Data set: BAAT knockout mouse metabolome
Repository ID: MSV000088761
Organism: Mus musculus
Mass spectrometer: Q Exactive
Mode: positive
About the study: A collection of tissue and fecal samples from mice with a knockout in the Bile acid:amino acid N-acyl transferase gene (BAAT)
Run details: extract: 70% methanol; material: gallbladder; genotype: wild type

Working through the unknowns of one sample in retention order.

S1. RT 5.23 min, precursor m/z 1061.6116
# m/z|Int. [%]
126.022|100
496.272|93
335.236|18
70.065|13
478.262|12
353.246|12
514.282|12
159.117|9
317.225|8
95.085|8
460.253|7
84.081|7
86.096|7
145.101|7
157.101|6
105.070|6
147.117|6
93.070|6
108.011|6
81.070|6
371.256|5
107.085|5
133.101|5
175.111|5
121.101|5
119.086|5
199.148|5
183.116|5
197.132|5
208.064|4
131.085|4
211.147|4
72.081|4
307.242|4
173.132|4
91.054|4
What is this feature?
Small ions: 159.117 C12H15+, 157.101 C12H13+, 147.117 C11H15+, 145.101 C11H13+, 133.101 C10H13+, 121.101 C9H13+, 119.086 C9H11+, 107.085 C8H11+, 105.070 C8H9+, 95.085 C7H11+, 93.070 C7H9+, 86.096 C5H12N+, 84.081 C5H10N+, 81.070 C6H9+, 70.065 C4H8N+.

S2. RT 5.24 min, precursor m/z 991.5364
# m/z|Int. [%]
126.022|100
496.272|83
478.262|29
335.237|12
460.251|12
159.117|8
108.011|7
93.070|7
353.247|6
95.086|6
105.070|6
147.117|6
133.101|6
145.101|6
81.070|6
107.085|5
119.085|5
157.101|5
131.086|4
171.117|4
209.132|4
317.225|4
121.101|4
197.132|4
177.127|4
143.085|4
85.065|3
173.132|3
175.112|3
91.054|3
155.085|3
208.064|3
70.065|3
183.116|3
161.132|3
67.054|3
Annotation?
Best ion formula, uncertain: C52H83N2O12S2+.
Annotated peaks: 496.272 C26H42NO6S+; 478.262 C26H40NO5S+; 460.251 C26H38NO4S+; 171.117 C13H15+; 159.117 C12H15+; 157.101 C12H13+; 147.117 C11H15+; 145.101 C11H13+; 133.101 C10H13+; 131.086 C10H11+; 126.022 C2H8NO3S+; 119.085 C9H11+; 108.011 C2H6NO2S+; 107.085 C8H11+; 105.070 C8H9+; 95.086 C7H11+; 93.070 C7H9+; 81.070 C6H9+

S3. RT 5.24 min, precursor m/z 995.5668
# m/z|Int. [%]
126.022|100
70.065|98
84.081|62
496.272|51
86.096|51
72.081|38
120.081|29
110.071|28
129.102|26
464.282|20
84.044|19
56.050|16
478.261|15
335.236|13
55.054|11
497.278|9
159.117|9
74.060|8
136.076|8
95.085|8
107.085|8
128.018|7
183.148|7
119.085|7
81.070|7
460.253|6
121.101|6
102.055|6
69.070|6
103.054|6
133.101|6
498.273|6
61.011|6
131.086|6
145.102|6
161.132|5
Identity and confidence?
Small ions: 161.132 C12H17+, 159.117 C12H15+, 145.102 C11H13+, 136.076 C8H10NO+, 133.101 C10H13+, 131.086 C10H11+, 129.102 C6H13N2O+, 121.101 C9H13+, 120.081 C8H10N+, 119.085 C9H11+, 110.071 C5H8N3+, 107.085 C8H11+, 103.054 C8H7+, 102.055 C4H8NO2+, 95.085 C7H11+, 86.096 C5H12N+, 84.081 C5H10N+, 84.044 C4H6NO+, 81.070 C6H9+, 74.060 C3H8NO+, 72.081 C4H10N+, 70.065 C4H8N+, 69.070 C5H9+, 56.050 C3H6N+, 55.054 C4H7+.

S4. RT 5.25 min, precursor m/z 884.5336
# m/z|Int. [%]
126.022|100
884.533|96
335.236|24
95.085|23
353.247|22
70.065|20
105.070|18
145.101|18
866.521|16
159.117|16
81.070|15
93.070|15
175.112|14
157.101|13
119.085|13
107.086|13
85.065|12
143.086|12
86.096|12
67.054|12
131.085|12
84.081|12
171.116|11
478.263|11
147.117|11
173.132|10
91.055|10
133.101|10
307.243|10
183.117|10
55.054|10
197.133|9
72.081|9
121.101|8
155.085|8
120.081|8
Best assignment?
Ion C42H82N3O12S2+, likely [2M+NH4]+ of C21H39NO6S; structure open. This ion alone may not settle the call.
Annotated peaks: 884.533 precursor; 866.521 C42H80N3O11S2+; 307.243 C23H31+; 197.133 C15H17+; 183.117 C14H15+; 175.112 C12H15O+; 173.132 C13H17+; 171.116 C13H15+; 159.117 C12H15+; 157.101 C12H13+; 155.085 C12H11+; 147.117 C11H15+; 145.101 C11H13+; 143.086 C11H11+; 133.101 C10H13+; 131.085 C10H11+; 126.022 C2H8NO3S+; 121.101 C9H13+; 120.081 C8H10N+; 119.085 C9H11+; 107.086 C8H11+; 105.070 C8H9+; 95.085 C7H11+; 93.070 C7H9+; 91.055 C7H7+; 86.096 C5H12N+; 85.065 C5H9O+; 84.081 C5H10N+; 81.070 C6H9+; 72.081 C4H10N+; 70.065 C4H8N+; 67.054 C5H7+; 55.054 C4H7+

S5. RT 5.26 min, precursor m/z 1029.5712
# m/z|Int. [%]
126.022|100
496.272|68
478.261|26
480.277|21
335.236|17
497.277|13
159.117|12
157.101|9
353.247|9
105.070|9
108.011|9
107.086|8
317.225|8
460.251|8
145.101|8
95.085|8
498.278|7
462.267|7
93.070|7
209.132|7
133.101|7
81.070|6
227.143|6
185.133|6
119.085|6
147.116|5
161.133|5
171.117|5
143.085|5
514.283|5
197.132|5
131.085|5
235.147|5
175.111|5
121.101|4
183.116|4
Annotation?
Small ions: 171.117 C13H15+, 161.133 C12H17+, 159.117 C12H15+, 157.101 C12H13+, 147.116 C11H15+, 145.101 C11H13+, 143.085 C11H11+, 133.101 C10H13+, 119.085 C9H11+, 107.086 C8H11+, 105.070 C8H9+, 95.085 C7H11+, 93.070 C7H9+, 81.070 C6H9+.

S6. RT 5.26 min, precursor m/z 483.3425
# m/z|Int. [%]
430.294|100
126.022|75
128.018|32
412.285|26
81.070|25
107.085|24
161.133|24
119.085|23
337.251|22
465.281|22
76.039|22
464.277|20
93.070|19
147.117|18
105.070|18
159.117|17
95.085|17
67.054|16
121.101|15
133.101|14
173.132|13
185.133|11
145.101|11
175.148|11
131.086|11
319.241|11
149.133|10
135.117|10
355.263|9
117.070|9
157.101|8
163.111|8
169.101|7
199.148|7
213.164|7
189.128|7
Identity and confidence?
[M+NH4]+ of C26H43NO6; probably glycocholic acid, CC(CCC(=O)NCC(=O)O)C1CCC2C3C(O)CC4CC(O)CCC4(C)C3CC(O)C12C or a near isomer. Likely class: Steroids and steroid derivatives.
Annotated peaks: 430.294 C26H40NO4+; 412.285 C26H38NO3+; 355.263 C24H35O2+; 337.251 C24H33O+; 319.241 C24H31+; 213.164 C16H21+; 199.148 C15H19+; 189.128 C13H17O+; 185.133 C14H17+; 175.148 C13H19+; 173.132 C13H17+; 169.101 C13H13+; 163.111 C11H15O+; 161.133 C12H17+; 159.117 C12H15+; 157.101 C12H13+; 149.133 C11H17+; 147.117 C11H15+; 145.101 C11H13+; 135.117 C10H15+; 133.101 C10H13+; 131.086 C10H11+; 121.101 C9H13+; 119.085 C9H11+; 117.070 C9H9+; 107.085 C8H11+; 105.070 C8H9+; 95.085 C7H11+; 93.070 C7H9+; 81.070 C6H9+; 76.039 C2H6NO2+; 67.054 C5H7+
Chance of each structure for C26H43NO6 [M+NH4]+: glycohyocholic acid, CC(CCC(=O)NCC(=O)O)C1CCC2C3C(O)C(O)C4CC(O)CCC4(C)C3CCC12C, p=15%; CC(CCC(=O)NCC(=O)O)C1CCC2C3(O)CCC4CC(O)CCC4(C)C3CC(O)C12C, p=7%; glycocholic acid, CC(CCC(=O)NCC(=O)O)C1CCC2C3C(O)CC4CC(O)CCC4(C)C3CC(O)C12C, p=6%; CC(CCC(=O)NCC(=O)O)C1CCC2C3CC(O)C4CC(O)CCC4(C)C3CC(O)C12C, p=4%; not listed, p=68%

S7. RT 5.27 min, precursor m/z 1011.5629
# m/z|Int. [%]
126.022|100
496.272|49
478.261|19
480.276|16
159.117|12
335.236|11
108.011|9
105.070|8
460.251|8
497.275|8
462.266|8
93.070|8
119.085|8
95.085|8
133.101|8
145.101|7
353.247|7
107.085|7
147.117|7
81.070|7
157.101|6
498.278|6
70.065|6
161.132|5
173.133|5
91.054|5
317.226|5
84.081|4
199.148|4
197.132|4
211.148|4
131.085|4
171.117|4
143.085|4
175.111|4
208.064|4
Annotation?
Small ions: 159.117 C12H15+, 157.101 C12H13+, 147.117 C11H15+, 145.101 C11H13+, 133.101 C10H13+, 119.085 C9H11+, 107.085 C8H11+, 105.070 C8H9+, 95.085 C7H11+, 93.070 C7H9+, 81.070 C6H9+, 70.065 C4H8N+.

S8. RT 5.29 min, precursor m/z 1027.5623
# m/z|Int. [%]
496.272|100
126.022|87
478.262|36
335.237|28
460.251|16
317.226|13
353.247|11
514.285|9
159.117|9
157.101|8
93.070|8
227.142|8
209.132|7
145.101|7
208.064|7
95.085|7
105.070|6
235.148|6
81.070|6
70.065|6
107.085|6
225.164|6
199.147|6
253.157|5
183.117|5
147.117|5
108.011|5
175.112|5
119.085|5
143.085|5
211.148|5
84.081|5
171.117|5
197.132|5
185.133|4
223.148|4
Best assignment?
Best ion formula, uncertain: C52H87N2O14S2+. Likely class: Steroids and steroid derivatives.
Annotated peaks: 496.272 C26H42NO6S+; 478.262 C26H40NO5S+; 460.251 C26H38NO4S+; 253.157 C10H25N2O3S+; 227.142 C16H19O+; 225.164 C17H21+; 211.148 C16H19+; 208.064 C7H14NO4S+; 199.147 C15H19+; 197.132 C15H17+; 185.133 C14H17+; 183.117 C14H15+; 175.112 C12H15O+; 171.117 C13H15+; 159.117 C12H15+; 157.101 C12H13+; 147.117 C11H15+; 145.101 C11H13+; 143.085 C11H11+; 126.022 C2H8NO3S+; 119.085 C9H11+; 108.011 C2H6NO2S+; 107.085 C8H11+; 105.070 C8H9+; 95.085 C7H11+; 93.070 C7H9+; 84.081 C5H10N+; 81.070 C6H9+; 70.065 C4H8N+

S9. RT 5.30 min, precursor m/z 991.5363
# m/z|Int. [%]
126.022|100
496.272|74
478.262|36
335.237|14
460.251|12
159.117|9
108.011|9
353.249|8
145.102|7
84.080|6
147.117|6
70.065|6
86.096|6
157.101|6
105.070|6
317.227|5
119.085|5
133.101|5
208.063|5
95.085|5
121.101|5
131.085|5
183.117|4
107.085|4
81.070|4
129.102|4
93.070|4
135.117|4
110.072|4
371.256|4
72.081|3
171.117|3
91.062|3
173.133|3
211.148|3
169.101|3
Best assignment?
Best ion formula, uncertain: C52H83N2O12S2+.
Annotated peaks: 496.272 C26H42NO6S+; 478.262 C26H40NO5S+; 460.251 C26H38NO4S+; 208.063 C7H14NO4S+; 183.117 C14H15+; 159.117 C12H15+; 157.101 C12H13+; 147.117 C11H15+; 145.102 C11H13+; 133.101 C10H13+; 131.085 C10H11+; 129.102 C6H13N2O+; 126.022 C2H8NO3S+; 121.101 C9H13+; 119.085 C9H11+; 108.011 C2H6NO2S+; 107.085 C8H11+; 105.070 C8H9+; 95.085 C7H11+; 93.070 C7H9+; 86.096 C5H12N+; 84.080 C5H10N+; 81.070 C6H9+; 70.065 C4H8N+

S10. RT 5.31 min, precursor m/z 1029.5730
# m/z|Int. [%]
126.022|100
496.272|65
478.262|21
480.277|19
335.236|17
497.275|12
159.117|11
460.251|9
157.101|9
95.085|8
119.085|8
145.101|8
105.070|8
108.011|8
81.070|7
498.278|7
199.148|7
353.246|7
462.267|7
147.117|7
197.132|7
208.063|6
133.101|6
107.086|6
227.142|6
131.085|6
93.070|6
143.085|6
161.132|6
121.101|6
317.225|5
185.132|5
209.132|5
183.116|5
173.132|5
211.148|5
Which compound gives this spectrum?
Small ions: 161.132 C12H17+, 159.117 C12H15+, 157.101 C12H13+, 147.117 C11H15+, 145.101 C11H13+, 143.085 C11H11+, 133.101 C10H13+, 131.085 C10H11+, 121.101 C9H13+, 119.085 C9H11+, 107.086 C8H11+, 105.070 C8H9+, 95.085 C7H11+, 93.070 C7H9+, 81.070 C6H9+.

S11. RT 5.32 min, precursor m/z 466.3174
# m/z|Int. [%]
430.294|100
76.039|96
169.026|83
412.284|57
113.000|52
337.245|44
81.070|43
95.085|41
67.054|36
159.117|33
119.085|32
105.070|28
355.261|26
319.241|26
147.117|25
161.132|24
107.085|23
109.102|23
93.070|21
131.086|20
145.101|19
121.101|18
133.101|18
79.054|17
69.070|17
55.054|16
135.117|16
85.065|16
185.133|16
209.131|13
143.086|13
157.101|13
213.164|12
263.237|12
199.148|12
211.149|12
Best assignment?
[M+H]+ of C26H43NO6, probably glycocholic acid, CC(CCC(=O)NCC(=O)O)C1CCC2C3C(O)CC4CC(O)CCC4(C)C3CC(O)C12C. Likely class: Steroids and steroid derivatives.
Annotated peaks: 430.294 C26H40NO4+; 412.284 C26H38NO3+; 319.241 C24H31+; 263.237 C18H31O+; 213.164 C16H21+; 199.148 C15H19+; 185.133 C14H17+; 161.132 C12H17+; 159.117 C12H15+; 157.101 C12H13+; 147.117 C11H15+; 145.101 C11H13+; 143.086 C11H11+; 135.117 C10H15+; 133.101 C10H13+; 131.086 C10H11+; 121.101 C9H13+; 119.085 C9H11+; 109.102 C8H13+; 107.085 C8H11+; 105.070 C8H9+; 95.085 C7H11+; 93.070 C7H9+; 85.065 C5H9O+; 81.070 C6H9+; 79.054 C6H7+; 76.039 C2H6NO2+; 69.070 C5H9+; 67.054 C5H7+; 55.054 C4H7+
Chance of each structure for C26H43NO6 [M+H]+: glycocholic acid, CC(CCC(=O)NCC(=O)O)C1CCC2C3C(O)CC4CC(O)CCC4(C)C3CC(O)C12C, p=73%; CC(CCC(=O)NCC(=O)O)C1CCC2C3(O)CCC4CC(O)CCC4(C)C3CC(O)C12C, p=3%; not listed, p=24%

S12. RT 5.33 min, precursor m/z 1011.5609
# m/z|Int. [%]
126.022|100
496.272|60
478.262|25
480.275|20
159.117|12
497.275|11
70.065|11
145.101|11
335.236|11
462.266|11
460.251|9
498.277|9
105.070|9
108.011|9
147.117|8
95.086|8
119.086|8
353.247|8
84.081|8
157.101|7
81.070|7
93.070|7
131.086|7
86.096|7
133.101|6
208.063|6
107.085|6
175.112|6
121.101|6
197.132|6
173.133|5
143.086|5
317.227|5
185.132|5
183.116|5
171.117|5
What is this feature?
Small ions: 173.133 C13H17+, 159.117 C12H15+, 157.101 C12H13+, 147.117 C11H15+, 145.101 C11H13+, 133.101 C10H13+, 131.086 C10H11+, 121.101 C9H13+, 119.086 C9H11+, 107.085 C8H11+, 105.070 C8H9+, 95.086 C7H11+, 93.070 C7H9+, 86.096 C5H12N+, 84.081 C5H10N+, 81.070 C6H9+, 70.065 C4H8N+.

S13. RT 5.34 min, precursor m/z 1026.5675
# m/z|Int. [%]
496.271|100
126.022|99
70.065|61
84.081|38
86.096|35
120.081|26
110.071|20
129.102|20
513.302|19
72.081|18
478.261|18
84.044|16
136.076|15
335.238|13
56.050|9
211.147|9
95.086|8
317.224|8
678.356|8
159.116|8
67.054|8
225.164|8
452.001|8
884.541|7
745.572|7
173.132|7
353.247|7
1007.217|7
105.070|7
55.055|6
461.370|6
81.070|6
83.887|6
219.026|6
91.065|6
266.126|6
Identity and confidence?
Small ions: 159.116 C12H15+, 136.076 C8H10NO+, 129.102 C6H13N2O+, 120.081 C8H10N+, 110.071 C5H8N3+, 105.070 C8H9+, 95.086 C7H11+, 86.096 C5H12N+, 84.081 C5H10N+, 84.044 C4H6NO+, 81.070 C6H9+, 72.081 C4H10N+, 70.065 C4H8N+, 67.054 C5H7+, 56.050 C3H6N+, 55.055 C4H7+.

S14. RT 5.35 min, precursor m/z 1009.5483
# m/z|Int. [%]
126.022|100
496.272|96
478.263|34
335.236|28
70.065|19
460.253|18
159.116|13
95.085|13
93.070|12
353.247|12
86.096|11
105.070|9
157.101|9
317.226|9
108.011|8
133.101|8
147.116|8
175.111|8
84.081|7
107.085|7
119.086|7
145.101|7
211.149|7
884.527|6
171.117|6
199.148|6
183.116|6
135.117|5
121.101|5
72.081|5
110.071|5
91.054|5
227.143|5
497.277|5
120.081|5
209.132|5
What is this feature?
Best ion formula, uncertain: C52H85N2O13S2+. This ion alone may not settle the call.
Annotated peaks: 496.272 C26H42NO6S+; 227.143 C16H19O+; 211.149 C16H19+; 199.148 C15H19+; 183.116 C14H15+; 175.111 C12H15O+; 171.117 C13H15+; 159.116 C12H15+; 157.101 C12H13+; 147.116 C11H15+; 145.101 C11H13+; 135.117 C10H15+; 133.101 C10H13+; 126.022 C2H8NO3S+; 121.101 C9H13+; 120.081 C8H10N+; 119.086 C9H11+; 108.011 C2H6NO2S+; 107.085 C8H11+; 105.070 C8H9+; 95.085 C7H11+; 93.070 C7H9+; 91.054 C7H7+; 86.096 C5H12N+; 84.081 C5H10N+; 72.081 C4H10N+; 70.065 C4H8N+

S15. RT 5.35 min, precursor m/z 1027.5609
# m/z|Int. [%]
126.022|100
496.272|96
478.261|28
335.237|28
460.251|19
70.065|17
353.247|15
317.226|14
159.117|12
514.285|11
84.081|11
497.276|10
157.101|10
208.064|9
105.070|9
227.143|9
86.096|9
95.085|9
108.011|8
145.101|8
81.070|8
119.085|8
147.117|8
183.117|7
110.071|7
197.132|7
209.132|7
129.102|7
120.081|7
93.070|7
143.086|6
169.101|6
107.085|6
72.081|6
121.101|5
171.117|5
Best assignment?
Best ion formula, uncertain: C52H87N2O14S2+. Likely class: Steroids and steroid derivatives.
Annotated peaks: 496.272 C26H42NO6S+; 478.261 C26H40NO5S+; 460.251 C26H38NO4S+; 227.143 C16H19O+; 208.064 C7H14NO4S+; 197.132 C15H17+; 183.117 C14H15+; 171.117 C13H15+; 169.101 C13H13+; 159.117 C12H15+; 157.101 C12H13+; 147.117 C11H15+; 145.101 C11H13+; 143.086 C11H11+; 129.102 C6H13N2O+; 126.022 C2H8NO3S+; 121.101 C9H13+; 120.081 C8H10N+; 119.085 C9H11+; 108.011 C2H6NO2S+; 107.085 C8H11+; 105.070 C8H9+; 95.085 C7H11+; 93.070 C7H9+; 86.096 C5H12N+; 84.081 C5H10N+; 81.070 C6H9+; 72.081 C4H10N+; 70.065 C4H8N+
